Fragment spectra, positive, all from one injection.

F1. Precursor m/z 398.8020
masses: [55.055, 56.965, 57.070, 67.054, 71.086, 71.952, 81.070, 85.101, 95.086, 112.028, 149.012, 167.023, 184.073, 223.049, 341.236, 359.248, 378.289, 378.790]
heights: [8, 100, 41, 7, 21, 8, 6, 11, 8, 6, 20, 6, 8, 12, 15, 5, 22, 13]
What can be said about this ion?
Small ions: 95.086 C7H11+, 85.101 C6H13+, 81.070 C6H9+, 71.086 C5H11+, 67.054 C5H7+, 57.070 C4H9+, 55.055 C4H7+. Eluted at 13.0 min.

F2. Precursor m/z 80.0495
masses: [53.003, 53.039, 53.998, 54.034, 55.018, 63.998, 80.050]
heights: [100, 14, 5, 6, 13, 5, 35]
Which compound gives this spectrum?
Ion formula probably C5H6N+. The call may need more than this one scan. Some main peaks are unassigned, so the spectrum may be mixed. Eluted at 13.0 min.

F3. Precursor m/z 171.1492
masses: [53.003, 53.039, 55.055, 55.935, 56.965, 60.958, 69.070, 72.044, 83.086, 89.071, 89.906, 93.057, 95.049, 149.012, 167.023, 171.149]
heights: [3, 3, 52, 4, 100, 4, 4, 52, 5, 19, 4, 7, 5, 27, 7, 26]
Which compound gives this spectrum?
Ion formula probably C9H19N2O+. Possibly formed in the source. Eluted at 13.0 min.

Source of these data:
Species: Homo sapiens
Mass spectrometer: Q Exactive
Material: plasma
Clinical group: first episode psychosis
Study: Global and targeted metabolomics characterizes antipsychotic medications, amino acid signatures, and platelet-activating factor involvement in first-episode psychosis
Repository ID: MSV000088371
